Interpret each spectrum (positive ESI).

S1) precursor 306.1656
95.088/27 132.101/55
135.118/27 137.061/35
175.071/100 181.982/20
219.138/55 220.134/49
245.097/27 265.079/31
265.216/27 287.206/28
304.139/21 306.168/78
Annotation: The ion is C12H24N3O6+. This scan alone may not settle the call. Elutes at 58 s.

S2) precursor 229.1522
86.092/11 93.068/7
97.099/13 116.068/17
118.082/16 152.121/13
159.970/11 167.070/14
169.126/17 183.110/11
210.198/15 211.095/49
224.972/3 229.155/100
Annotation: The ion is C11H21N2O3+. This scan alone may not settle the call. Much of the strong signal is not assigned to this ion. Elutes at 68 s.

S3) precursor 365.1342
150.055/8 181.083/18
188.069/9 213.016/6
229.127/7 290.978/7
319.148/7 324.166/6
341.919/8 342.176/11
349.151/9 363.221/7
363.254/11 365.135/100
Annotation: Ion formula probably C20H22NaO5+. This ion alone may not settle the call. Elutes at 53 s.

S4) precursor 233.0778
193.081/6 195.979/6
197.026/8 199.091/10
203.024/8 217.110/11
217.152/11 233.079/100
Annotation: Ion formula probably C11H14NaO4+. This scan alone may not settle the call. Elutes at 52 s.

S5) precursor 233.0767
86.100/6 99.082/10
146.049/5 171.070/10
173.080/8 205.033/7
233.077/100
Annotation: Ion formula probably C11H14NaO4+. This scan alone may not settle the call. Elutes at 56 s.

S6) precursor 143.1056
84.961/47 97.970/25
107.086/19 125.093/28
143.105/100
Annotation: Ion formula probably C8H15O2+. This scan alone may not settle the call. Elutes at 51 s.

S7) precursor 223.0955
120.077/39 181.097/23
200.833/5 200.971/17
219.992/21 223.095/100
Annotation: Ion formula probably C10H16NaO4+. This scan alone may not settle the call. Elutes at 62 s.

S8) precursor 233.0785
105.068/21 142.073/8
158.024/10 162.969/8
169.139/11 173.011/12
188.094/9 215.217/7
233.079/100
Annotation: Ion formula probably C11H14NaO4+. This scan alone may not settle the call. Elutes at 50 s.

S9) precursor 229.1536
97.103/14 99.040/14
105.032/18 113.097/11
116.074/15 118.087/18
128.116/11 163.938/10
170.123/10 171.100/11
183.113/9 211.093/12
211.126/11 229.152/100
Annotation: Ion formula probably C11H21N2O3+. This scan alone may not settle the call. Elutes at 55 s.

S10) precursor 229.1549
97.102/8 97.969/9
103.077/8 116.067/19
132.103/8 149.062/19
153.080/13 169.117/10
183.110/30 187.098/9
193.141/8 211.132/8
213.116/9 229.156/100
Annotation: The ion is C11H21N2O3+. This scan alone may not settle the call. Elutes at 70 s.

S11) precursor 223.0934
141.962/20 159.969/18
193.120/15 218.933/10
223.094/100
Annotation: Ion formula probably C10H16NaO4+. This scan alone may not settle the call. Elutes at 67 s.

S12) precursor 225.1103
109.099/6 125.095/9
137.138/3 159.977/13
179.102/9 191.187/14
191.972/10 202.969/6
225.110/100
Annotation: Ion formula probably C10H18NaO4+. This scan alone may not settle the call. Elutes at 73 s.

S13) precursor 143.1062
90.933/12 125.097/47 [C8H13O+]
126.100/15 143.106/100 [precursor]
Annotation: Ion C8H15O2+, likely [M+H]+ of C8H14O2; structure open. Confidence 0.87. Elutes at 77 s.
Chance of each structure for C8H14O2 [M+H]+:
gamma-Octanolactone, CCCCC1CCC(=O)O1 (34%)
3-hydroxy-2,2,3-trimethylcyclopentan-1-one, CC1(O)CCC(=O)C1(C)C (4%)
something else (62%)

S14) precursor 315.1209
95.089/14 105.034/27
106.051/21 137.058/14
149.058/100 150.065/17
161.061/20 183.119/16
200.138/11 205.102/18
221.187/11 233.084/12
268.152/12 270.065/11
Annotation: Ion formula probably C18H19O5+. Much of the strong signal is not assigned to this ion. Elutes at 53 s.

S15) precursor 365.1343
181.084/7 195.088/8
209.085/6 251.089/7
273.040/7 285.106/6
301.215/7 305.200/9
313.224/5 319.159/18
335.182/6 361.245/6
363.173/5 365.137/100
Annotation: Ion formula probably C20H22NaO5+. This ion alone may not settle the call. Elutes at 51 s.

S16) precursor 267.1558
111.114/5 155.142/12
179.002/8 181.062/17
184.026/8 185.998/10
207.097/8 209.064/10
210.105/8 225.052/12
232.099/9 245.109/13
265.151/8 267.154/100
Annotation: Ion formula probably C13H24NaO4+. This scan alone may not settle the call. Elutes at 61 s.

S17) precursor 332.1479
129.100/12 149.059/100 [C9H9O2+]
150.066/24 175.109/12
185.166/7 197.118/10 [C11H17O3+]
243.240/7 254.082/6 [C15H12NO3+]
260.118/4 295.192/4
314.874/9
Annotation: Ion formula probably C18H22NO5+. Confidence 0.77. Elutes at 63 s.
Chance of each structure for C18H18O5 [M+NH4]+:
Diethylene glycol dibenzoate, O=C(OCCOCCOC(=O)c1ccccc1)c1ccccc1 (26%)
something else (74%)

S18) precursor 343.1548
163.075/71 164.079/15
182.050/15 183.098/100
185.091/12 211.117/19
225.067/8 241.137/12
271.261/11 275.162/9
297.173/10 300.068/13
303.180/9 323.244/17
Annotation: Ion formula probably C20H23O5+. This scan alone may not settle the call. Much of the strong signal is not assigned to this ion. Elutes at 65 s.

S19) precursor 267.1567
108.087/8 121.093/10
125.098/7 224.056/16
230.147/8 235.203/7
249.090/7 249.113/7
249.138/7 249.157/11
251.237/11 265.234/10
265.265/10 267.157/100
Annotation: Ion formula probably C15H23O4+. This scan alone may not settle the call. Elutes at 62 s.

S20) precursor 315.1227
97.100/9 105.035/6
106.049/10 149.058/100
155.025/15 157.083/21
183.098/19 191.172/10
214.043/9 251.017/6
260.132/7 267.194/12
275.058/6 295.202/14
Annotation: The ion is C18H19O5+. This scan alone may not settle the call. Much of the strong signal is not assigned to this ion. Elutes at 52 s.

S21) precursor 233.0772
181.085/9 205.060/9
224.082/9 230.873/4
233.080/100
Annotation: Ion formula probably C11H14NaO4+. This scan alone may not settle the call. Elutes at 55 s.

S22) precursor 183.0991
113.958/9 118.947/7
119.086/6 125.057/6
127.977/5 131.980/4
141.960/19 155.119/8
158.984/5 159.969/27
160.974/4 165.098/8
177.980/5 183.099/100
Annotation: Reads as inorganic or metal-containing ion. This scan alone may not settle the call. Confidence 0.78. Elutes at 48 s.

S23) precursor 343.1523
117.019/13 [C4H5O4+] 151.113/19 [C10H15O+]
163.074/100 [C10H11O2+] 164.083/15
183.096/27 209.153/10
230.161/10 283.017/11
283.988/11 307.268/13
309.207/7 321.191/10
325.293/5
Annotation: Tentatively Di(propylene glycol) dibenzoate, CC(COCC(C)OC(=O)c1ccccc1)OC(=O)c1ccccc1 (C20H22O5, [M+H]+). Confidence 0.56. Elutes at 67 s.
Chance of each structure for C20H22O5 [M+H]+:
Di(propylene glycol) dibenzoate, CC(COCC(C)OC(=O)c1ccccc1)OC(=O)c1ccccc1 (56%)
something else (44%)

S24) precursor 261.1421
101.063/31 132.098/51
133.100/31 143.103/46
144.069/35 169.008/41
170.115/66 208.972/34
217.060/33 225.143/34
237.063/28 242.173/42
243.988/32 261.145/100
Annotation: Ion formula probably C11H21N2O5+. This scan alone may not settle the call. Elutes at 57 s.

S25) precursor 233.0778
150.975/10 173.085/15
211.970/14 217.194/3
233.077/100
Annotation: Ion formula probably C11H14NaO4+. This scan alone may not settle the call. Elutes at 51 s.

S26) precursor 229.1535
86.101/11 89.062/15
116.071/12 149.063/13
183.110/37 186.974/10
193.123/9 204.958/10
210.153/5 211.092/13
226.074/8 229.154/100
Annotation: The ion is C11H21N2O3+. This scan alone may not settle the call. Elutes at 57 s.

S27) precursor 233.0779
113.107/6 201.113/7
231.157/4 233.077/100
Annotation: Ion formula probably C11H14NaO4+. This scan alone may not settle the call. Elutes at 54 s.

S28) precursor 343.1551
163.076/100 [C10H11O2+ (piece *CC(C)OC(=O)c1ccccc1)] 181.047/4
183.102/59 [C10H15O3+] 191.142/6 [C13H19O+]
197.040/6 227.134/14
263.030/12 263.151/5
323.141/6 326.167/5
341.258/8
Annotation: [M+H]+ of C20H22O5, probably Di(propylene glycol) dibenzoate, CC(COCC(C)OC(=O)c1ccccc1)OC(=O)c1ccccc1. Confidence 0.81. Elutes at 69 s.
Chance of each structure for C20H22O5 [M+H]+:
Di(propylene glycol) dibenzoate, CC(COCC(C)OC(=O)c1ccccc1)OC(=O)c1ccccc1 (81%)
something else (19%)

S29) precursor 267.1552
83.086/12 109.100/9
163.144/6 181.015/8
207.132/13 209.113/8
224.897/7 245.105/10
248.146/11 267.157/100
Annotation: Ion formula probably C13H24NaO4+. This scan alone may not settle the call. Elutes at 58 s.

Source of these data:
Organism: Homo sapiens
Acquired on: maXis
Preparation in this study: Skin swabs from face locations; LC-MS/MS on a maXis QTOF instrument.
Material: facial skin swab
Treatment: Colgate facial cleanser
Time: day 1, 8 hours after first use
Study: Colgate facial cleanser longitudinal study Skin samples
Tags: Facial cleanser, skin, temporal
Repository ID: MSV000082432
